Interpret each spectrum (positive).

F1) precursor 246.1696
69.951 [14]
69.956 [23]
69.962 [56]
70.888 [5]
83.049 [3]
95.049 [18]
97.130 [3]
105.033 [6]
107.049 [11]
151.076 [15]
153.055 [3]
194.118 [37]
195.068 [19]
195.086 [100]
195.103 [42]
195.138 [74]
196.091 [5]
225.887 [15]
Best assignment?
No confident match or formula.

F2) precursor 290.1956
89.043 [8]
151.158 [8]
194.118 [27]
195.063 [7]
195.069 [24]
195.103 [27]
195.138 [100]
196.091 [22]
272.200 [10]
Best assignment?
Ranked ion formulas (unconfirmed): C14H28NO5+ (37% of fragment height).

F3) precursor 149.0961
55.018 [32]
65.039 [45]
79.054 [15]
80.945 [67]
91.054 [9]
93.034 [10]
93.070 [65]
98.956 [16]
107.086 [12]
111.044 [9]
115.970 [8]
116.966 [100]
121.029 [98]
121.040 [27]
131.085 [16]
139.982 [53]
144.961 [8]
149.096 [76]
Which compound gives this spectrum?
Ion formula probably C10H13O+.

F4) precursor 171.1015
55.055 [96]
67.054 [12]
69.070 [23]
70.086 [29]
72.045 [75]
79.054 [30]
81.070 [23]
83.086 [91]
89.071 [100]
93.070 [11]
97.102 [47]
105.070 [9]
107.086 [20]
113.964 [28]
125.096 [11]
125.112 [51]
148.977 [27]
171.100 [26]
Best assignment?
Composition C9H15O3+; not identified further. Class: Lactones.
Assigned peaks: 55.055 C4H7+; 67.054 C5H7+; 69.070 C5H9+; 79.054 C6H7+ loss of C3H8O3; 81.070 C6H9+ loss of C3H6O3; 83.086 C6H11+ loss of C3H4O3; 93.070 C7H9+ loss of C2H6O3; 97.102 C7H13+ loss of C2H2O3; 105.070 C8H9+ loss of CH6O3; 107.086 C8H11+ loss of CH2O2 + H2O; 125.096 C8H13O+ loss of CH2O2; 171.100 precursor

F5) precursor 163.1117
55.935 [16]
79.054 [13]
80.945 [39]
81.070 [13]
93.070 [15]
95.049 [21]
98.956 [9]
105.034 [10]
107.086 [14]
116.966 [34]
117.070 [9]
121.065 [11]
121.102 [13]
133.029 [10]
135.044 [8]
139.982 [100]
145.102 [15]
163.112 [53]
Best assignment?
Ion formula probably C11H15O+.

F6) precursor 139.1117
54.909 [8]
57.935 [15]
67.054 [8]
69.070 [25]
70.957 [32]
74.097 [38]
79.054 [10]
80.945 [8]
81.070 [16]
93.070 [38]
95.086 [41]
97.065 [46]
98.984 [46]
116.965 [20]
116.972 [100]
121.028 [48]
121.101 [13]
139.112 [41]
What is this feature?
Composition C9H15O+; not identified further. Some main peaks are unassigned, so the spectrum may be mixed.
